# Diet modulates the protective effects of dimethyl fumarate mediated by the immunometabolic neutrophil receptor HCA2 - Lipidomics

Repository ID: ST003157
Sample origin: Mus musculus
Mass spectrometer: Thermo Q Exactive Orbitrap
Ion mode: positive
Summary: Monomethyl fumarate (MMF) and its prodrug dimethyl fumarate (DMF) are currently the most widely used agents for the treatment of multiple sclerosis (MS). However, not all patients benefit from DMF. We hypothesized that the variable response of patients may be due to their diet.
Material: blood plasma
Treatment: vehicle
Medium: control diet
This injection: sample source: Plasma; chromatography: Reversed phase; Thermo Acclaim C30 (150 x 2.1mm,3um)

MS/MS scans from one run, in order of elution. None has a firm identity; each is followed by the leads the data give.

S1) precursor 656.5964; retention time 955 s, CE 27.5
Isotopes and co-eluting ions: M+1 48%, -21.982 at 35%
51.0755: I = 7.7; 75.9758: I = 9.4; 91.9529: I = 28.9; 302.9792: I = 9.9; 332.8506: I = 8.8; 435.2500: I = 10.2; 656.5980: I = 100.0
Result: Likely inorganic or metal-containing ion.

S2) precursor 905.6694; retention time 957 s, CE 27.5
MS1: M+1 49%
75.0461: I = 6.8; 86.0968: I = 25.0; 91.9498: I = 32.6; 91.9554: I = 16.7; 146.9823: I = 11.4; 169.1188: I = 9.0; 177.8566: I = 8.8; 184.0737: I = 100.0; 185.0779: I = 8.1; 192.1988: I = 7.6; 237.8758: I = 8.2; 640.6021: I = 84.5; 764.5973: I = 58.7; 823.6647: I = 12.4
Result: Ion formula probably C50H95N2NaO8P+. Another ion of the same compound would help confirm this.
Assigned peaks: 146.9823 C2H5NaO4P+; 86.0968 C5H12N+

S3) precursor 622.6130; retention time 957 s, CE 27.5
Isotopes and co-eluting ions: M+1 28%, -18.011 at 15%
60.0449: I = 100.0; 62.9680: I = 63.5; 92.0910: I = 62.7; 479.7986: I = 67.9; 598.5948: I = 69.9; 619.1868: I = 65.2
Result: Likely the lipid Cer 40:0;O3 (C40H81NO4, [M+H-H2O]+). Some main peaks are unassigned, so the spectrum may be mixed.

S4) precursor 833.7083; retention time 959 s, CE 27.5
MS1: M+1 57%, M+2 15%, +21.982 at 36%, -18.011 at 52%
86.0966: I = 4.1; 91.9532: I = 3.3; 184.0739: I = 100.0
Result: C47H98N2O7P+; most likely C47H97N2O7P as [M+H]+. No structure assigned.
Assigned peaks: 184.0739 C5H15NO4P+; 86.0966 C5H12N+

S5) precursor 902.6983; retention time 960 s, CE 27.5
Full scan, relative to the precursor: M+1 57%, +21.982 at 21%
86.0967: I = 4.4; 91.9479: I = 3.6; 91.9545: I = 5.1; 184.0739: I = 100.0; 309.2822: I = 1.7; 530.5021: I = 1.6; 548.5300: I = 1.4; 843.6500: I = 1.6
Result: Likely the lipid PC O-46:7 (C54H96NO7P, [M+H]+).
Assigned peaks: 184.0739 C5H15NO4P+; 86.0967 C5H12N+

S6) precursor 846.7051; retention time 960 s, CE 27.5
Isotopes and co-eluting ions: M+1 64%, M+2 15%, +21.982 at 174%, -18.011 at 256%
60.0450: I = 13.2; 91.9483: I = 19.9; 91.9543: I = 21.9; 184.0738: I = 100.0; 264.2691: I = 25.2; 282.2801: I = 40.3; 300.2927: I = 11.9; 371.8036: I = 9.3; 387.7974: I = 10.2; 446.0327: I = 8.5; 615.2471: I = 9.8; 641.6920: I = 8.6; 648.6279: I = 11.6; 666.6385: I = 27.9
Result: Likely siloxane background ion. A better scan would help confirm this.

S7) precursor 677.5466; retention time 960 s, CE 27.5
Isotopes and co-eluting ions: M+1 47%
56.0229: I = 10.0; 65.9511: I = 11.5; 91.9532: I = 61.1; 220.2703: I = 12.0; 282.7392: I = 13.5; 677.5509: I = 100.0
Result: Likely inorganic or metal-containing ion.

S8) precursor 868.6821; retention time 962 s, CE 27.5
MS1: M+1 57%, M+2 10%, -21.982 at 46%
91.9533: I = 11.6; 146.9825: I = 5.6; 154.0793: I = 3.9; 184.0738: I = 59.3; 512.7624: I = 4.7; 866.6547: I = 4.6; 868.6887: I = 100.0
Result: C50H95NO8P+; most likely C50H94NO8P as [M+H]+. No structure assigned. A better scan would help confirm this.
Assigned peaks: 868.6887 C50H95NO8P+ (precursor); 184.0738 C5H15NO4P+

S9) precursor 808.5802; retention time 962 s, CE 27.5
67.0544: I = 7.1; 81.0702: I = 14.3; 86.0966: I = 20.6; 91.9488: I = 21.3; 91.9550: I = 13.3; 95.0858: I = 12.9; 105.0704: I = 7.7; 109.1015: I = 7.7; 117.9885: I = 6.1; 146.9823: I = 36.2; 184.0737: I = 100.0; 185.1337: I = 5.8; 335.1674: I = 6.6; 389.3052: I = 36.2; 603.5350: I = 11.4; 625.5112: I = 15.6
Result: Likely the lipid PC 38:4;O (C46H84NO9P, [M+H-H2O]+). A better scan would help confirm this. The spectrum may be mixed.
Assigned peaks: 603.5350 C39H71O4+; 389.3052 C25H41O3+; 185.1337 C14H17+; 184.0737 C5H15NO4P+; 109.1015 C8H13+; 105.0704 C8H9+; 95.0858 C7H11+; 86.0966 C5H12N+; 81.0702 C6H9+; 67.0544 C5H7+

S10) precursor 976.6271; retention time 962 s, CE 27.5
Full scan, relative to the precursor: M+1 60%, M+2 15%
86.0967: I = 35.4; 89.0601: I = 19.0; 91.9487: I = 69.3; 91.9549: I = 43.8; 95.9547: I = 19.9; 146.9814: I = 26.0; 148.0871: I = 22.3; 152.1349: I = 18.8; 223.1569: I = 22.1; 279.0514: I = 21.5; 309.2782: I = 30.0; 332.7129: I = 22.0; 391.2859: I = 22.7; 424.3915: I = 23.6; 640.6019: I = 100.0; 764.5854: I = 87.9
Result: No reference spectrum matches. Formula: undetermined. Fragments with one fitting formula: 89.0601 C4H9O2+, 86.0967 C5H12N+. Possible markers: 89.0601 (polyethylene glycol unit), 86.0967 (leucine or isoleucine immonium).

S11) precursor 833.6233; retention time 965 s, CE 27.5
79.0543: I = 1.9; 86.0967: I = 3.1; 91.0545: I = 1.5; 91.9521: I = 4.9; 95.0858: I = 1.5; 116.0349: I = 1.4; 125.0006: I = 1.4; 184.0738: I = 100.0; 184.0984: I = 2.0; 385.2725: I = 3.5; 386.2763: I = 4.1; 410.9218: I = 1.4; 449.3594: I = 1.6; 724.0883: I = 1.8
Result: The ion is C49H87NO7P+. Likely class: Glycerophospholipids. The selected precursor is its M+1 isotope peak. The spectrum may be mixed.

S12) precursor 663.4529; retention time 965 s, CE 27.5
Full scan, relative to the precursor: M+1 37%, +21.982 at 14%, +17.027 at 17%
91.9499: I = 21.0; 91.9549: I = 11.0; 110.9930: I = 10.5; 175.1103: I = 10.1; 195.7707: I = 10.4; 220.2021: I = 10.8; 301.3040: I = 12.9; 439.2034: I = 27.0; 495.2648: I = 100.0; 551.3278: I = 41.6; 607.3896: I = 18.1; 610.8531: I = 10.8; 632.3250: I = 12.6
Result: Likely Tris(2,4-di-tert-butylphenyl)phosphate, CC(C)(C)c1ccc(OP(=O)(Oc2ccc(C(C)(C)C)cc2C(C)(C)C)Oc2ccc(C(C)(C)C)cc2C(C)(C)C)c(C(C)(C)C)c1 or a close isomer (C42H63O4P, [M+H]+).
Candidates for C42H63O4P [M+H]+, with the chance of each: 0.36 Tris(2,4-di-tert-butylphenyl)phosphate, CC(C)(C)c1ccc(OP(=O)(Oc2ccc(C(C)(C)C)cc2C(C)(C)C)Oc2ccc(C(C)(C)C)cc2C(C)(C)C)c(C(C)(C)C)c1; 0.04 tris(3,5-ditert-butylphenyl) phosphate, CC(C)(C)c1cc(OP(=O)(Oc2cc(C(C)(C)C)cc(C(C)(C)C)c2)Oc2cc(C(C)(C)C)cc(C(C)(C)C)c2)cc(C(C)(C)C)c1; 0.60 none of these
Assigned peaks: 607.3896 C38H56O4P+ (C4H8 lost); 551.3278 C34H48O4P+; 495.2648 C30H40O4P+; 439.2034 C26H32O4P+

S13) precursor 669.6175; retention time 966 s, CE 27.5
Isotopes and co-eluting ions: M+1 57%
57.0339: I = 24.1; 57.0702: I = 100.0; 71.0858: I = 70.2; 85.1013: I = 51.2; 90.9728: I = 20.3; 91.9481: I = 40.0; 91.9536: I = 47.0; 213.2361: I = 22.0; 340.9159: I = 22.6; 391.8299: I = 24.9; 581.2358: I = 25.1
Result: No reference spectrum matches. Formula candidates: C45H81O3+ 0.20. Fragments with one fitting formula: 85.1013 C6H13+, 71.0858 C5H11+, 57.0702 C4H9+, 57.0339 C3H5O+.

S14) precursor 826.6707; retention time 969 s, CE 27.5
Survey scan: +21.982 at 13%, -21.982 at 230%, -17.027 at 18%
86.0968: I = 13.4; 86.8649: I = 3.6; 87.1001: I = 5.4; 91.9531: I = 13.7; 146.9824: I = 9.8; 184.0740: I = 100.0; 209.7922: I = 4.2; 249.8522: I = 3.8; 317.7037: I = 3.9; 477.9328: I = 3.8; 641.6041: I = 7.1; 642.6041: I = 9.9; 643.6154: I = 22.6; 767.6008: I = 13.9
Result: C48H93NO7P+; most likely C48H92NO7P as [M+H]+. No structure assigned. A better scan would help confirm this.
Assigned peaks: 767.6008 C45H84O7P+ (C3H9N lost); 184.0740 C5H15NO4P+; 86.0968 C5H12N+

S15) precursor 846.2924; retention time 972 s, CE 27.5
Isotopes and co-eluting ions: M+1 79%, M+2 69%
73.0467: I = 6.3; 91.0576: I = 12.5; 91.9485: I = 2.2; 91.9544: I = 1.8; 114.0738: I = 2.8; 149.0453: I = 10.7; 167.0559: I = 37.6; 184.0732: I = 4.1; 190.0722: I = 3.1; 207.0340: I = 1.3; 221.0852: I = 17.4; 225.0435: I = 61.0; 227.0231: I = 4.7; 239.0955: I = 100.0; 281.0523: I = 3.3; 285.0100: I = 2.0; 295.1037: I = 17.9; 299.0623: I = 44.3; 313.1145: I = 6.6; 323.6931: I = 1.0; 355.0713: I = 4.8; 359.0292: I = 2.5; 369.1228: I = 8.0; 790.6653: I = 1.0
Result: Likely siloxane background ion.

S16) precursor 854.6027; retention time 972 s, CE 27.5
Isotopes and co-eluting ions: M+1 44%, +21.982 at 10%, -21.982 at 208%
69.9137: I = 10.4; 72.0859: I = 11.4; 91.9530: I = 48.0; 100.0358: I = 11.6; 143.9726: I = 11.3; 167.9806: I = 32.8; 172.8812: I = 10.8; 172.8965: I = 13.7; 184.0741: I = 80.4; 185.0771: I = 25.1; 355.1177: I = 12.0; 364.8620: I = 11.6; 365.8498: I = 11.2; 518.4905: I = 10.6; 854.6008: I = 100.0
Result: Ion formula probably C46H90KNO8P+. Another ion of the same compound would help confirm this.

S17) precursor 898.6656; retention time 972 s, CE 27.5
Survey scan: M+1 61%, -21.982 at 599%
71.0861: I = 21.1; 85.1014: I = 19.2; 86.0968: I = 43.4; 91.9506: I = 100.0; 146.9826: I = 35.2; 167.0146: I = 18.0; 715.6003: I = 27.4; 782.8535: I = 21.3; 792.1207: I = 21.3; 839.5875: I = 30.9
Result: The ion is C52H94NNaO7P+. Another ion of the same compound would help confirm this.

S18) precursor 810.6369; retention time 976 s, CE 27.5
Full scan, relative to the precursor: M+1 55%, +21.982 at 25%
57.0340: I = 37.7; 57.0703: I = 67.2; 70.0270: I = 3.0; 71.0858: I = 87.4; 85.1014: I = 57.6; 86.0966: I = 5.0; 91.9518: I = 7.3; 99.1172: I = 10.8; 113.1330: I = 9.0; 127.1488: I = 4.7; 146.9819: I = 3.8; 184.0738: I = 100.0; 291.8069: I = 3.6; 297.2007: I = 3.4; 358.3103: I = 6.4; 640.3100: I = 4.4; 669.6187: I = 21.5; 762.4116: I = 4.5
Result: Ion formula probably C47H89NO7P+.
Assigned peaks: 669.6187 C45H81O3+; 358.3103 C24H40NO+; 184.0738 C5H15NO4P+; 127.1488 C9H19+; 113.1330 C8H17+; 99.1172 C7H15+; 86.0966 C5H12N+; 85.1014 C6H13+; 71.0858 C5H11+; 57.0703 C4H9+; 57.0340 C3H5O+

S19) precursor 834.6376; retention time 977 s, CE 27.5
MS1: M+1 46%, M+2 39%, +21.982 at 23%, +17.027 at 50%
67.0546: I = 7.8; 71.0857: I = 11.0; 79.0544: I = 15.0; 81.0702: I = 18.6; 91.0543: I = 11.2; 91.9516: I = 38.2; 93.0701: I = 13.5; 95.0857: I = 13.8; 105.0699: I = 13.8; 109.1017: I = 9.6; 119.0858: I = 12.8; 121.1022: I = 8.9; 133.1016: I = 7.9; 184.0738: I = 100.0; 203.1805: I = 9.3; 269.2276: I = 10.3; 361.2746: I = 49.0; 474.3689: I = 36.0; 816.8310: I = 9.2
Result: The ion is C49H89NO7P+. Likely class: Glycerophospholipids. A better scan would help confirm this.
Assigned peaks: 474.3689 C26H53NO4P+; 361.2746 C23H37O3+; 269.2276 C20H29+; 203.1805 C15H23+; 184.0738 C5H15NO4P+; 133.1016 C10H13+; 121.1022 C9H13+; 119.0858 C9H11+; 109.1017 C8H13+; 105.0699 C8H9+; 95.0857 C7H11+; 93.0701 C7H9+; 91.0543 C7H7+; 81.0702 C6H9+; 79.0544 C6H7+; 71.0857 C5H11+; 67.0546 C5H7+
